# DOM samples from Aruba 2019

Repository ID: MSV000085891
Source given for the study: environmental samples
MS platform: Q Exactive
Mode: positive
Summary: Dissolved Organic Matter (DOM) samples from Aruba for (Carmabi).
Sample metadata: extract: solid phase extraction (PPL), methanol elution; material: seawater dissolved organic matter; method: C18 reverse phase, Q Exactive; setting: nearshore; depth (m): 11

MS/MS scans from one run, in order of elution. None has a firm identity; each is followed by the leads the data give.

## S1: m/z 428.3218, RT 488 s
81.070 13 C6H9+
85.102 32 C6H13+
89.060 100 C4H9O2+
93.011 32
93.070 18 C7H9+
95.050 17 C6H7O+
95.086 16 C7H11+
101.060 11 C5H9O2+
105.070 9 C8H9+
107.086 14 C8H11+
109.065 12 C7H9O+
109.102 11 C8H13+
119.086 12 C9H11+
121.102 11 C9H13+
123.081 12 C8H11O+
125.096 8 C8H13O+
133.086 51 C6H13O3+
133.102 14 C10H13+
135.080 11 C9H11O+
145.102 13 C11H13+
147.080 9 C10H11O+
147.117 9 C11H15+
149.096 8 C10H13O+
151.052 12
157.100 8 C12H13+
159.117 12 C12H15+
161.096 9 C11H13O+
169.101 10 C13H13+
171.117 12 C13H15+
173.154 13 C10H21O2+
177.112 10 C8H17O4+
217.180 10 C12H25O3+
333.172 12
347.186 9
375.217 14
411.295 18 C20H43O8+
-> C20H46NO8+; most likely C20H42O8 as [M+NH4]+. No structure assigned. Class: Organooxygen compounds. This scan alone may not settle the call. Confidence 0.91.
Possible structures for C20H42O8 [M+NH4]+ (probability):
  CCCCCCOCCOCCOCCOCCOCCOCCOCCO: 0.43
  CCC(C)CCOCCOCCOCCOCCOCCOCCOCCO: 0.11
  something else: 0.46

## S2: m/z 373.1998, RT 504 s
81.071 29 C6H9+
83.050 16 C5H7O+
85.066 16 C5H9O+
93.070 32 C7H9+
95.086 35 C7H11+
97.065 24 C6H9O+
105.070 23 C8H9+
107.086 27 C8H11+
109.065 19 C7H9O+
109.102 29 C8H13+
119.086 27 C9H11+
121.102 21 C9H13+
123.081 28 C8H11O+
131.086 21 C10H11+
133.101 25 C10H13+
135.081 21 C9H11O+
137.096 20 C9H13O+
143.086 19 C11H11+
145.101 24 C11H13+
151.076 18 C9H11O2+
157.102 27 C12H13+
159.081 18 C11H11O+
159.117 19 C12H15+
161.097 22 C11H13O+
175.112 19 C12H15O+
185.133 23 C14H17+
195.117 22 C15H15+
197.133 17 C15H17+
228.050 100
311.165 18 C20H23O3+
311.199 15
329.128 16
339.158 16
339.194 21
357.169 16
357.206 53
-> Best ion formula, uncertain: C22H29O5+. Confidence 0.58.

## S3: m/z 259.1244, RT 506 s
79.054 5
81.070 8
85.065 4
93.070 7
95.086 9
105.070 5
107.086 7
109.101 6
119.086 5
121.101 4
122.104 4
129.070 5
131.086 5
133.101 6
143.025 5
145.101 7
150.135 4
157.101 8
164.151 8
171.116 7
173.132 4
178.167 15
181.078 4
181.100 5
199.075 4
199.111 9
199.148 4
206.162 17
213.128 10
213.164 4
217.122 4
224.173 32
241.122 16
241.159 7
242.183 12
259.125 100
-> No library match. No formula scored well. Precursor loses C6H6 to 181.078. By mass alone: 173.132 C13H17+, 157.101 C12H13+, 145.101 C11H13+, 133.101 C10H13+, 131.086 C10H11+, 129.070 C10H9+, 119.086 C9H11+, 107.086 C8H11+, 105.070 C8H9+, 95.086 C7H11+, 93.070 C7H9+, 81.070 C6H9+, 79.054 C6H7+.

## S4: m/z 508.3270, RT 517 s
81.070 7 C6H9+
90.055 64 C3H8NO2+
93.070 6 C7H9+
95.086 7 C7H11+
105.070 7 C8H9+
107.086 10 C8H11+
119.086 8 C9H11+
121.101 6 C9H13+
131.085 7 C10H11+
133.101 6 C10H13+
145.101 7 C11H13+
147.117 6 C11H15+
157.101 8 C12H13+
159.117 11 C12H15+
171.116 7 C13H15+
172.097 19 C8H14NO3+
185.133 7 C14H17+
197.132 6 C15H17+
199.148 10 C15H19+
209.133 30 C16H17+
211.149 10 C16H19+
213.164 18 C16H21+
223.148 8 C17H19+
225.164 10 C17H21+
227.143 20 C16H19O+
227.179 13 C17H23+
229.158 6 C16H21O+
241.158 6 C17H21O+
241.195 7 C18H25+
293.227 6
295.242 6 C22H31+
309.258 6 C23H33+
319.242 49
337.252 88
426.300 100 C27H40NO3+
444.310 11 C27H42NO4+
-> C28H46NO7+; most likely C28H45NO7 as [M+H]+. No structure assigned. Class: Steroids and steroid derivatives. Confidence 0.82.

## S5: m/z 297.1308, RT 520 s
81.071 5 C6H9+
93.070 5 C7H9+
95.086 7 C7H11+
97.065 2 C6H9O+
105.070 5 C8H9+
107.086 7 C8H11+
109.065 4 C7H9O+
109.102 7 C8H13+
119.086 10 C9H11+
121.101 6 C9H13+
123.081 3 C8H11O+
123.117 5 C9H15+
125.096 3 C8H13O+
127.112 3 C8H15O+
131.086 4 C10H11+
133.101 6 C10H13+
135.117 7 C10H15+
137.096 3 C9H13O+
145.101 13 C11H13+
149.132 3 C11H17+
159.117 5 C12H15+
161.133 10 C12H17+
173.133 7
175.148 23
185.133 4
193.159 3
201.164 2
203.143 5
215.179 6
233.190 6
237.184 4
243.174 3
251.201 3
261.185 5
279.196 11
297.131 100 precursor
-> The ion is C13H22NaO6+. Another ion of the same compound would help confirm this. Confidence 0.98.

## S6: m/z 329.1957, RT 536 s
79.055 14 C6H7+
81.071 32 C6H9+
83.050 20 C5H7O+
91.055 17 C7H7+
93.070 24 C7H9+
95.050 20 C6H7O+
95.086 39 C7H11+
97.065 13 C6H9O+
101.060 21 C5H9O2+
105.070 19 C8H9+
107.086 23 C8H11+
109.101 33 C8H13+
111.044 45 C6H7O2+
115.076 100 C6H11O2+
119.086 16 C9H11+
121.065 14 C8H9O+
121.102 19 C9H13+
123.081 24 C8H11O+
123.117 15 C9H15+
129.055 20 C6H9O3+
131.086 15 C10H11+
133.101 20 C10H13+
135.117 18 C10H15+
137.096 12 C9H13O+
145.101 17 C11H13+
147.066 13 C6H11O4+
147.117 17 C11H15+
149.096 15 C10H13O+
157.101 18 C12H13+
171.117 13 C13H15+
247.206 12
265.217 13
275.201 18
283.169 17
293.211 33
311.164 28
-> Best ion formula, uncertain: C17H29O6+. Confidence 0.83.

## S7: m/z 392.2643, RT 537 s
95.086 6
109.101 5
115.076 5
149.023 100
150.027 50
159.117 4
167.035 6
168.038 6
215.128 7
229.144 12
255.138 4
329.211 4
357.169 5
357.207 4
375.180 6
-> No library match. No formula scored well. By mass alone: 115.076 C6H11O2+, 95.086 C7H11+.

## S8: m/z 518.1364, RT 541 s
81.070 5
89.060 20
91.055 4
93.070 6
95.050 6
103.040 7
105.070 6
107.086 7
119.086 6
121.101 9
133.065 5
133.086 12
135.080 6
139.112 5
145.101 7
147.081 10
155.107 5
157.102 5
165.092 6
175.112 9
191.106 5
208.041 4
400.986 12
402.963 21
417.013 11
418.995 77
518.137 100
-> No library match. No formula scored well. By mass alone: 165.092 C10H13O2+, 157.102 C12H13+, 155.107 C9H15O2+, 145.101 C11H13+, 139.112 C9H15O+, 135.080 C9H11O+, 133.086 C6H13O3+, 121.101 C9H13+, 119.086 C9H11+, 107.086 C8H11+, 105.070 C8H9+, 93.070 C7H9+, 91.055 C7H7+, 89.060 C4H9O2+. Often a marker: 133.086 (polyethylene glycol unit), 89.060 (polyethylene glycol unit); isomers are possible.

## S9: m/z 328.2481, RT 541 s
81.070 13 C6H9+
95.086 15 C7H11+
97.065 9 C6H9O+
99.045 9 C5H7O2+
107.086 21 C8H11+
109.065 10 C7H9O+
109.101 20 C8H13+
111.045 9 C6H7O2+
119.086 11 C9H11+
121.102 19 C9H13+
123.080 13 C8H11O+
133.101 9 C10H13+
137.096 12 C9H13O+
149.096 39 C10H13O+
155.107 9 C9H15O2+
159.117 12 C12H15+
161.133 11 C12H17+
187.149 9
189.128 9
191.107 13
199.149 10 C15H19+
201.165 21 C15H21+
215.143 10 C15H19O+
219.102 12
229.158 52 C16H21O+
247.170 32 C16H23O2+
257.154 21
265.181 18 C16H25O3+
273.090 10
275.164 100
275.200 17
293.175 68
293.211 18 C18H29O3+
310.057 14
311.186 47
311.222 13 C18H31O4+
-> Best ion formula, uncertain: C18H34NO4+. Confidence 0.59.

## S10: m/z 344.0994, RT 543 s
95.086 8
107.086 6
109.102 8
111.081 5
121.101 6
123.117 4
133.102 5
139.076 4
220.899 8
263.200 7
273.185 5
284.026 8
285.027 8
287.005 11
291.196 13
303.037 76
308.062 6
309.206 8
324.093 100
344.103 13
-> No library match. No formula scored well. Precursor loses HF to 324.093. By mass alone: 121.101 C9H13+, 109.102 C8H13+, 107.086 C8H11+, 95.086 C7H11+.

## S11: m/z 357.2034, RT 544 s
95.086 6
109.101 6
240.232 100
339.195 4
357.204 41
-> Best ion formula, uncertain: C20H30NaO4+. Much of the strong signal is not assigned to this ion.

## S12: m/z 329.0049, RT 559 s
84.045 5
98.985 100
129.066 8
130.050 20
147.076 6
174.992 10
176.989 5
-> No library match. No formula scored well. By mass alone: 84.045 C4H6NO+.

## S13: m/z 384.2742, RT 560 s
79.055 46 C6H7+
81.071 64 C6H9+
91.055 58 C7H7+
93.070 87 C7H9+
95.050 36 C6H7O+
95.086 69 C7H11+
99.045 33 C5H7O2+
101.060 47 C5H9O2+
105.070 46 C8H9+
107.086 54 C8H11+
109.101 44 C8H13+
111.081 40 C7H11O+
115.076 55 C6H11O2+
117.070 42 C9H9+
119.086 59 C9H11+
121.065 31 C8H9O+
121.101 46 C9H13+
123.081 37 C8H11O+
129.070 39 C10H9+
131.086 56 C10H11+
133.101 59 C10H13+
135.117 33 C10H15+
139.075 100 C8H11O2+
140.053 43
143.085 31 C11H11+
145.101 52 C11H13+
157.101 36 C12H13+
159.117 37 C12H15+
169.101 38 C13H13+
171.117 40 C13H15+
173.132 35 C13H17+
183.117 42 C14H15+
185.132 38 C14H17+
197.132 31 C15H17+
313.216 36 C21H29O2+
331.226 30
-> C21H38NO5+; most likely C21H34O5 as [M+NH4]+. No structure assigned. Confidence 0.89.

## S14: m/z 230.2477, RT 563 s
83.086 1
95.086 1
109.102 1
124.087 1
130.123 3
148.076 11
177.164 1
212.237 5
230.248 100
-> The ion is C14H32NO+.

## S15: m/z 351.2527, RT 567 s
81.070 33 C6H9+
91.055 25 C7H7+
93.070 39 C7H9+
95.050 20 C6H7O+
95.086 49 C7H11+
97.065 23 C6H9O+
99.044 22 C5H7O2+
105.070 34 C8H9+
107.086 43 C8H11+
109.065 29 C7H9O+
109.102 44 C8H13+
119.086 46 C9H11+
121.101 42 C9H13+
123.081 40 C8H11O+
123.117 20 C9H15+
131.086 23 C10H11+
133.101 49 C10H13+
135.117 26 C10H15+
145.101 24 C11H13+
147.117 33 C11H15+
149.133 21 C11H17+
159.117 30 C12H15+
161.133 33 C12H17+
163.112 20 C11H15O+
171.117 23 C13H15+
173.133 21 C13H17+
175.148 28 C13H19+
185.133 18 C14H17+
241.195 27 C18H25+
259.205 37 C18H27O+
263.199 19
288.205 19
315.195 25
316.199 21
333.207 50
351.252 100 precursor
-> The ion is C21H35O4+. Confidence 1.00.

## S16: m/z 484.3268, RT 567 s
81.071 9 C6H9+
83.086 8 C6H11+
86.097 5 C5H12N+
87.044 11 C4H7O2+
89.060 67
93.070 7 C7H9+
95.050 6 C6H7O+
95.086 11 C7H11+
97.065 6 C6H9O+
97.102 17 C7H13+
101.060 5 C5H9O2+
103.040 28 C4H7O3+
104.107 100 C5H14NO+
105.070 7 C8H9+
107.086 14 C8H11+
109.065 5 C7H9O+
109.102 11 C8H13+
111.117 13 C8H15+
119.086 7 C9H11+
123.081 8 C8H11O+
123.117 5 C9H15+
125.096 7 C8H13O+
131.071 6 C6H11O3+
131.085 8 C10H11+
132.102 25 C6H14NO2+
133.086 31
133.102 9 C10H13+
135.117 6 C10H15+
137.096 7 C9H13O+
145.102 8 C11H13+
149.096 5 C10H13O+
171.117 5 C13H15+
177.112 14
187.112 7 C13H15O+
283.175 33 C12H27O7+
297.154 9
-> Best ion formula, uncertain: C26H46NO7+. Confidence 0.88.
